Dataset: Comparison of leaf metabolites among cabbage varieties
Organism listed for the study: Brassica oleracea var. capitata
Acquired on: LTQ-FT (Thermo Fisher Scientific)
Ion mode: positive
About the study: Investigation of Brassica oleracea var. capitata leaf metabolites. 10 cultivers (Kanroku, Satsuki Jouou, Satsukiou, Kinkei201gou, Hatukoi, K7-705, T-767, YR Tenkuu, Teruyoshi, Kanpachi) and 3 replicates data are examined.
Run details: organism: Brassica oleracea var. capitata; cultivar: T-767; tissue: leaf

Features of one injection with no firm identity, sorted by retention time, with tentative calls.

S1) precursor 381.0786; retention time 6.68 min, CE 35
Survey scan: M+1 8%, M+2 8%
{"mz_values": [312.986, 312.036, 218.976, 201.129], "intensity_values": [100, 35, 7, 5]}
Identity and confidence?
Reads as inorganic or metal-containing ion. A better scan would help confirm this. (p = 0.78)

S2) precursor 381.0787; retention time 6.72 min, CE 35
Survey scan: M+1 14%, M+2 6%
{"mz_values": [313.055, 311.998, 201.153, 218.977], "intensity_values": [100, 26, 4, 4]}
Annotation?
Reads as inorganic or metal-containing ion. A better scan would help confirm this. (p = 0.78)

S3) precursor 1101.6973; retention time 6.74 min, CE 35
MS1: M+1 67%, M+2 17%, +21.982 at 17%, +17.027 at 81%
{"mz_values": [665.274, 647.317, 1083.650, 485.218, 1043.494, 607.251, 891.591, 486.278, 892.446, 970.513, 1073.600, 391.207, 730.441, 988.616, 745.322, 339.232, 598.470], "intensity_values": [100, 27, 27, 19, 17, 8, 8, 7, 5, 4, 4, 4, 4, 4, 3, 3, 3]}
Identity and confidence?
Tentatively Aureobasidin A, CCC(C)C1NC(=O)C2CCCN2C(=O)C(Cc2ccccc2)N(C)C(=O)C(Cc2ccccc2)NC(=O)C(C(C)C)N(C)C(=O)C(C(C)CC)OC(=O)C(C(C)(C)O)N(C)C(=O)C(CC(C)C)NC(=O)C(C(C)C)N(C)C1=O or a related isomer (C60H92N8O11, [M+H]+). A better scan would help confirm this. (p = 0.52).
Ranked candidates for C60H92N8O11 [M+H]+: 0.52 Aureobasidin A, CCC(C)C1NC(=O)C2CCCN2C(=O)C(Cc2ccccc2)N(C)C(=O)C(Cc2ccccc2)NC(=O)C(C(C)C)N(C)C(=O)C(C(C)CC)OC(=O)C(C(C)(C)O)N(C)C(=O)C(CC(C)C)NC(=O)C(C(C)C)N(C)C1=O | 0.03 CCC(C)C1OC(=O)C(C(C)(C)O)N(C)C(=O)C(CC(C)C)NC(=O)C(C(C)C)N(C)C(=O)C(CC(C)C)NC(=O)C2CCCN2C(=O)C(Cc2ccccc2)N(C)C(=O)C(Cc2ccccc2)NC(=O)C(C(C)C)N(C)C1=O | 0.45 not listed

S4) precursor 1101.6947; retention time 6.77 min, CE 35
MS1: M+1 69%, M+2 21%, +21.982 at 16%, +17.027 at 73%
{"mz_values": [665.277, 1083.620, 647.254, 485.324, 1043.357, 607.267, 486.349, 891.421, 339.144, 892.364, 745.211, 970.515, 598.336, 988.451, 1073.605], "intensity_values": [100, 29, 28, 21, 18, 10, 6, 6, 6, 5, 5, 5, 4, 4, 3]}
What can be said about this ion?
Tentatively Aureobasidin A, CCC(C)C1NC(=O)C2CCCN2C(=O)C(Cc2ccccc2)N(C)C(=O)C(Cc2ccccc2)NC(=O)C(C(C)C)N(C)C(=O)C(C(C)CC)OC(=O)C(C(C)(C)O)N(C)C(=O)C(CC(C)C)NC(=O)C(C(C)C)N(C)C1=O or a related isomer (C60H92N8O11, [M+H]+). A better scan would help confirm this. (p = 0.52).
Ranked candidates for C60H92N8O11 [M+H]+: 0.52 Aureobasidin A, CCC(C)C1NC(=O)C2CCCN2C(=O)C(Cc2ccccc2)N(C)C(=O)C(Cc2ccccc2)NC(=O)C(C(C)C)N(C)C(=O)C(C(C)CC)OC(=O)C(C(C)(C)O)N(C)C(=O)C(CC(C)C)NC(=O)C(C(C)C)N(C)C1=O | 0.03 CCC(C)C1OC(=O)C(C(C)(C)O)N(C)C(=O)C(CC(C)C)NC(=O)C(C(C)C)N(C)C(=O)C(CC(C)C)NC(=O)C2CCCN2C(=O)C(Cc2ccccc2)N(C)C(=O)C(Cc2ccccc2)NC(=O)C(C(C)C)N(C)C1=O | 0.45 not listed

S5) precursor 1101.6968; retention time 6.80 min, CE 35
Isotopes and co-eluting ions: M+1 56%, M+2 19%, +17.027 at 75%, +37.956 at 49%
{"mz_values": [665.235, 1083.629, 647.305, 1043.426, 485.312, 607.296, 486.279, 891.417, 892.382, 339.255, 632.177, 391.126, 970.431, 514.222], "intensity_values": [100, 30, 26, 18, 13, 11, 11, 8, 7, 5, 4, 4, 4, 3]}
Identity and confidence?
Tentatively Aureobasidin A, CCC(C)C1NC(=O)C2CCCN2C(=O)C(Cc2ccccc2)N(C)C(=O)C(Cc2ccccc2)NC(=O)C(C(C)C)N(C)C(=O)C(C(C)CC)OC(=O)C(C(C)(C)O)N(C)C(=O)C(CC(C)C)NC(=O)C(C(C)C)N(C)C1=O or a related isomer (C60H92N8O11, [M+H]+). (p = 0.56).
Ranked candidates for C60H92N8O11 [M+H]+: 0.56 Aureobasidin A, CCC(C)C1NC(=O)C2CCCN2C(=O)C(Cc2ccccc2)N(C)C(=O)C(Cc2ccccc2)NC(=O)C(C(C)C)N(C)C(=O)C(C(C)CC)OC(=O)C(C(C)(C)O)N(C)C(=O)C(CC(C)C)NC(=O)C(C(C)C)N(C)C1=O | 0.44 not listed
Peak formulas, by exact mass: 665.235 C30H33N8O10+

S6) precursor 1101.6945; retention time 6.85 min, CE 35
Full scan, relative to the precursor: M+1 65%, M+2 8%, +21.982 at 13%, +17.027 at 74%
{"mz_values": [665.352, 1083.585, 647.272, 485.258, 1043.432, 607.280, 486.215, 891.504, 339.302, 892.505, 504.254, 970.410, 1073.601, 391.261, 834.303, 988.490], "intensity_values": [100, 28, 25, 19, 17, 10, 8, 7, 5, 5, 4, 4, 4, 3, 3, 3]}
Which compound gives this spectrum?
Tentatively Aureobasidin A, CCC(C)C1NC(=O)C2CCCN2C(=O)C(Cc2ccccc2)N(C)C(=O)C(Cc2ccccc2)NC(=O)C(C(C)C)N(C)C(=O)C(C(C)CC)OC(=O)C(C(C)(C)O)N(C)C(=O)C(CC(C)C)NC(=O)C(C(C)C)N(C)C1=O or a related isomer (C60H92N8O11, [M+H]+). A better scan would help confirm this. (p = 0.52).
Ranked candidates for C60H92N8O11 [M+H]+: 0.52 Aureobasidin A, CCC(C)C1NC(=O)C2CCCN2C(=O)C(Cc2ccccc2)N(C)C(=O)C(Cc2ccccc2)NC(=O)C(C(C)C)N(C)C(=O)C(C(C)CC)OC(=O)C(C(C)(C)O)N(C)C(=O)C(CC(C)C)NC(=O)C(C(C)C)N(C)C1=O | 0.03 CCC(C)C1OC(=O)C(C(C)(C)O)N(C)C(=O)C(CC(C)C)NC(=O)C(C(C)C)N(C)C(=O)C(CC(C)C)NC(=O)C2CCCN2C(=O)C(Cc2ccccc2)N(C)C(=O)C(Cc2ccccc2)NC(=O)C(C(C)C)N(C)C1=O | 0.45 not listed
Peak formulas, by exact mass: 892.505 C48H70N5O11+

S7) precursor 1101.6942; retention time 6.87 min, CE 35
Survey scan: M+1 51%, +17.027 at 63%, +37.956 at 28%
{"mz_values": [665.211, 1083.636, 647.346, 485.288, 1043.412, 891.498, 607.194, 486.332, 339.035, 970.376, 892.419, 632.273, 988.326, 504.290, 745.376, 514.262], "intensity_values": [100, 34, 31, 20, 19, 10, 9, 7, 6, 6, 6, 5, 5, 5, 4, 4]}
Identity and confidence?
Tentatively Aureobasidin A, CCC(C)C1NC(=O)C2CCCN2C(=O)C(Cc2ccccc2)N(C)C(=O)C(Cc2ccccc2)NC(=O)C(C(C)C)N(C)C(=O)C(C(C)CC)OC(=O)C(C(C)(C)O)N(C)C(=O)C(CC(C)C)NC(=O)C(C(C)C)N(C)C1=O or a related isomer (C60H92N8O11, [M+H]+). A better scan would help confirm this. (p = 0.52).
Ranked candidates for C60H92N8O11 [M+H]+: 0.52 Aureobasidin A, CCC(C)C1NC(=O)C2CCCN2C(=O)C(Cc2ccccc2)N(C)C(=O)C(Cc2ccccc2)NC(=O)C(C(C)C)N(C)C(=O)C(C(C)CC)OC(=O)C(C(C)(C)O)N(C)C(=O)C(CC(C)C)NC(=O)C(C(C)C)N(C)C1=O | 0.03 CCC(C)C1OC(=O)C(C(C)(C)O)N(C)C(=O)C(CC(C)C)NC(=O)C(C(C)C)N(C)C(=O)C(CC(C)C)NC(=O)C2CCCN2C(=O)C(Cc2ccccc2)N(C)C(=O)C(Cc2ccccc2)NC(=O)C(C(C)C)N(C)C1=O | 0.45 not listed
Peak formulas, by exact mass: 891.498 C46H67N8O10+

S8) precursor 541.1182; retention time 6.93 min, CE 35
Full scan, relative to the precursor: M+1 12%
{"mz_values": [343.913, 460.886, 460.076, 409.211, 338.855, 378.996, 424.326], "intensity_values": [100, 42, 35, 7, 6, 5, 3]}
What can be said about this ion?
Reads as inorganic or metal-containing ion. (p = 0.65)

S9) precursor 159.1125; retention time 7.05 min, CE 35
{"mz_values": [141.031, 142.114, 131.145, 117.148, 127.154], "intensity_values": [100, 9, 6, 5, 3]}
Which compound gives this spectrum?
Ion formula C7H15N2O2+; adduct and structure open. A better scan would help confirm this. Some main peaks are unassigned, so the spectrum may be mixed.

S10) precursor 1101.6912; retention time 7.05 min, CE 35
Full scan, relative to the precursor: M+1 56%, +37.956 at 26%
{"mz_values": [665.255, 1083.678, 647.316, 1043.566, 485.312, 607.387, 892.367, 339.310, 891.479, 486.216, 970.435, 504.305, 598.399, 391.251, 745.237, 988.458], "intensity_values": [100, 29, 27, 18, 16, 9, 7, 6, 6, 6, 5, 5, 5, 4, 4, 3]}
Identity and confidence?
Tentatively Aureobasidin A, CCC(C)C1NC(=O)C2CCCN2C(=O)C(Cc2ccccc2)N(C)C(=O)C(Cc2ccccc2)NC(=O)C(C(C)C)N(C)C(=O)C(C(C)CC)OC(=O)C(C(C)(C)O)N(C)C(=O)C(CC(C)C)NC(=O)C(C(C)C)N(C)C1=O or a related isomer (C60H92N8O11, [M+H]+). (p = 0.62).
Ranked candidates for C60H92N8O11 [M+H]+: 0.62 Aureobasidin A, CCC(C)C1NC(=O)C2CCCN2C(=O)C(Cc2ccccc2)N(C)C(=O)C(Cc2ccccc2)NC(=O)C(C(C)C)N(C)C(=O)C(C(C)CC)OC(=O)C(C(C)(C)O)N(C)C(=O)C(CC(C)C)NC(=O)C(C(C)C)N(C)C1=O | 0.38 not listed
Peak formulas, by exact mass: 339.310 C19H39N4O+ | 665.255 C32H37N6O10+ | 891.479 C47H67N6O11+ | 1083.678 C60H91N8O10+ loss of H2O

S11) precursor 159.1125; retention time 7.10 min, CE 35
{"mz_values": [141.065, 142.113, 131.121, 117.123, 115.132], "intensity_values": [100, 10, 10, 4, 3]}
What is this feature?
Ion formula C7H15N2O2+; adduct and structure open. A better scan would help confirm this. Some main peaks are unassigned, so the spectrum may be mixed.

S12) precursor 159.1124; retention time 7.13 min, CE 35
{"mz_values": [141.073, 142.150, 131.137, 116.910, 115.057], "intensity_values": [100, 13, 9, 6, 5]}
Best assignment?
Ion formula C7H15N2O2+; adduct and structure open. A better scan would help confirm this. Some main peaks are unassigned, so the spectrum may be mixed.

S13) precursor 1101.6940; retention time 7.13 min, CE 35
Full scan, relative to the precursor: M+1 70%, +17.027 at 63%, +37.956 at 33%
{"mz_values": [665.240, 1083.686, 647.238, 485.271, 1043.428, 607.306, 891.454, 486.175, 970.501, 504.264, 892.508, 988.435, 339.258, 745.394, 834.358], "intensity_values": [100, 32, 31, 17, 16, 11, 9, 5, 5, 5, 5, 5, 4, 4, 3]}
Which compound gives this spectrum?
Tentatively Aureobasidin A, CCC(C)C1NC(=O)C2CCCN2C(=O)C(Cc2ccccc2)N(C)C(=O)C(Cc2ccccc2)NC(=O)C(C(C)C)N(C)C(=O)C(C(C)CC)OC(=O)C(C(C)(C)O)N(C)C(=O)C(CC(C)C)NC(=O)C(C(C)C)N(C)C1=O or a related isomer (C60H92N8O11, [M+H]+). A better scan would help confirm this. (p = 0.52).
Ranked candidates for C60H92N8O11 [M+H]+: 0.52 Aureobasidin A, CCC(C)C1NC(=O)C2CCCN2C(=O)C(Cc2ccccc2)N(C)C(=O)C(Cc2ccccc2)NC(=O)C(C(C)C)N(C)C(=O)C(C(C)CC)OC(=O)C(C(C)(C)O)N(C)C(=O)C(CC(C)C)NC(=O)C(C(C)C)N(C)C1=O | 0.48 not listed
Peak formulas, by exact mass: 339.258 C14H35N4O5+ | 665.240 C33H37N4O11+ | 891.454 C45H63N8O11+ | 892.508 C48H70N5O11+ | 1083.686 C60H91N8O10+ loss of H2O

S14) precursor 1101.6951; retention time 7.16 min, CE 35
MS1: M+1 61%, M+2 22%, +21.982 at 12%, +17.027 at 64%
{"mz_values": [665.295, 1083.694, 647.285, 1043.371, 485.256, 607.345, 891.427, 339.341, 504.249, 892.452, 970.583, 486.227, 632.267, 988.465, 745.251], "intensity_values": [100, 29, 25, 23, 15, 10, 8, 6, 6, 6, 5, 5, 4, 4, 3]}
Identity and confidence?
Tentatively Aureobasidin A, CCC(C)C1NC(=O)C2CCCN2C(=O)C(Cc2ccccc2)N(C)C(=O)C(Cc2ccccc2)NC(=O)C(C(C)C)N(C)C(=O)C(C(C)CC)OC(=O)C(C(C)(C)O)N(C)C(=O)C(CC(C)C)NC(=O)C(C(C)C)N(C)C1=O or a related isomer (C60H92N8O11, [M+H]+). A better scan would help confirm this. (p = 0.52).
Ranked candidates for C60H92N8O11 [M+H]+: 0.52 Aureobasidin A, CCC(C)C1NC(=O)C2CCCN2C(=O)C(Cc2ccccc2)N(C)C(=O)C(Cc2ccccc2)NC(=O)C(C(C)C)N(C)C(=O)C(C(C)CC)OC(=O)C(C(C)(C)O)N(C)C(=O)C(CC(C)C)NC(=O)C(C(C)C)N(C)C1=O | 0.48 not listed
Peak formulas, by exact mass: 1083.694 C60H91N8O10+ loss of H2O

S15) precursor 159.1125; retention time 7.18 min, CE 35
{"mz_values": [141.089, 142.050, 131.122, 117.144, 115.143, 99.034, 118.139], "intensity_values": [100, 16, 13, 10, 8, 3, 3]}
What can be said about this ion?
Ion formula C7H15N2O2+; adduct and structure open. A better scan would help confirm this. Some main peaks are unassigned, so the spectrum may be mixed.

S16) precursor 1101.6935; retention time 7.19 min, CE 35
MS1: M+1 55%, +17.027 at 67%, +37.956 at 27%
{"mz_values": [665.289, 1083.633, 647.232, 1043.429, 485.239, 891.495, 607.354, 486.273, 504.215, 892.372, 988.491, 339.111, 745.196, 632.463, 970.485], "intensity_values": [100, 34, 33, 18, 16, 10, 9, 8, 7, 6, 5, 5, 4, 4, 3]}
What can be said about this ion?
Tentatively Aureobasidin A, CCC(C)C1NC(=O)C2CCCN2C(=O)C(Cc2ccccc2)N(C)C(=O)C(Cc2ccccc2)NC(=O)C(C(C)C)N(C)C(=O)C(C(C)CC)OC(=O)C(C(C)(C)O)N(C)C(=O)C(CC(C)C)NC(=O)C(C(C)C)N(C)C1=O or a related isomer (C60H92N8O11, [M+H]+). A better scan would help confirm this. (p = 0.52).
Ranked candidates for C60H92N8O11 [M+H]+: 0.52 Aureobasidin A, CCC(C)C1NC(=O)C2CCCN2C(=O)C(Cc2ccccc2)N(C)C(=O)C(Cc2ccccc2)NC(=O)C(C(C)C)N(C)C(=O)C(C(C)CC)OC(=O)C(C(C)(C)O)N(C)C(=O)C(CC(C)C)NC(=O)C(C(C)C)N(C)C1=O | 0.48 not listed
Peak formulas, by exact mass: 647.232 C33H35N4O10+

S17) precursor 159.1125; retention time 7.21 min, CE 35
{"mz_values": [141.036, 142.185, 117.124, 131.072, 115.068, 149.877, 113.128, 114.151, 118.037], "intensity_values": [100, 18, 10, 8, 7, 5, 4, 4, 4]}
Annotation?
Ion formula C7H15N2O2+; adduct and structure open. A better scan would help confirm this. Some main peaks are unassigned, so the spectrum may be mixed.

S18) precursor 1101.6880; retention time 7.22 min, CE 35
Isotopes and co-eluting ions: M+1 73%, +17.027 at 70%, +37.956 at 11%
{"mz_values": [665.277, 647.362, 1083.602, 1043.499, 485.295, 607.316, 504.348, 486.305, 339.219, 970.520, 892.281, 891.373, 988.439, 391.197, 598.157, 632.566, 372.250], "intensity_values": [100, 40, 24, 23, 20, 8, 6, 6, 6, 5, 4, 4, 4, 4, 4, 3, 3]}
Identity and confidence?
Tentatively Aureobasidin A, CCC(C)C1NC(=O)C2CCCN2C(=O)C(Cc2ccccc2)N(C)C(=O)C(Cc2ccccc2)NC(=O)C(C(C)C)N(C)C(=O)C(C(C)CC)OC(=O)C(C(C)(C)O)N(C)C(=O)C(CC(C)C)NC(=O)C(C(C)C)N(C)C1=O or a related isomer (C60H92N8O11, [M+H]+). A better scan would help confirm this. (p = 0.52).
Ranked candidates for C60H92N8O11 [M+H]+: 0.52 Aureobasidin A, CCC(C)C1NC(=O)C2CCCN2C(=O)C(Cc2ccccc2)N(C)C(=O)C(Cc2ccccc2)NC(=O)C(C(C)C)N(C)C(=O)C(C(C)CC)OC(=O)C(C(C)(C)O)N(C)C(=O)C(CC(C)C)NC(=O)C(C(C)C)N(C)C1=O | 0.48 not listed
Peak formulas, by exact mass: 665.277 C34H41N4O10+

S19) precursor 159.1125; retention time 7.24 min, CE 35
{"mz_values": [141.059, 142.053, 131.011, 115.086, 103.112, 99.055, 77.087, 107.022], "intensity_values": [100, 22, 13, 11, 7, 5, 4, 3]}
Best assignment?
Ion formula C7H15N2O2+; adduct and structure open. A better scan would help confirm this. Some main peaks are unassigned, so the spectrum may be mixed.

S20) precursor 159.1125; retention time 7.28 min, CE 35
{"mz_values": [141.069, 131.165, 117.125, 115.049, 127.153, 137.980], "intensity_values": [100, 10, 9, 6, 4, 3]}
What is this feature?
Ion formula C7H15N2O2+; adduct and structure open. A better scan would help confirm this. Some main peaks are unassigned, so the spectrum may be mixed.

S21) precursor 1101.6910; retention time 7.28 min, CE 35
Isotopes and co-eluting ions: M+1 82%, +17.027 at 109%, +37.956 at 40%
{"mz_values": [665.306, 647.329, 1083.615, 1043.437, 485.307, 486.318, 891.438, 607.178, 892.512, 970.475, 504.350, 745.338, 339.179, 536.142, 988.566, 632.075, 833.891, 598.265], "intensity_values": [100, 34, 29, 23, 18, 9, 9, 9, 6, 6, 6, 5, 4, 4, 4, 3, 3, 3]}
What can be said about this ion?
Tentatively Aureobasidin A, CCC(C)C1NC(=O)C2CCCN2C(=O)C(Cc2ccccc2)N(C)C(=O)C(Cc2ccccc2)NC(=O)C(C(C)C)N(C)C(=O)C(C(C)CC)OC(=O)C(C(C)(C)O)N(C)C(=O)C(CC(C)C)NC(=O)C(C(C)C)N(C)C1=O or a related isomer (C60H92N8O11, [M+H]+). A better scan would help confirm this. (p = 0.52).
Ranked candidates for C60H92N8O11 [M+H]+: 0.52 Aureobasidin A, CCC(C)C1NC(=O)C2CCCN2C(=O)C(Cc2ccccc2)N(C)C(=O)C(Cc2ccccc2)NC(=O)C(C(C)C)N(C)C(=O)C(C(C)CC)OC(=O)C(C(C)(C)O)N(C)C(=O)C(CC(C)C)NC(=O)C(C(C)C)N(C)C1=O | 0.48 not listed
Peak formulas, by exact mass: 607.178 C28H27N6O10+

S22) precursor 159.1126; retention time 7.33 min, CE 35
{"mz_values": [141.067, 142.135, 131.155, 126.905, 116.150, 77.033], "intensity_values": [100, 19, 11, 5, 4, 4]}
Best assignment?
Ion formula C7H15N2O2+; adduct and structure open. A better scan would help confirm this. Some main peaks are unassigned, so the spectrum may be mixed.
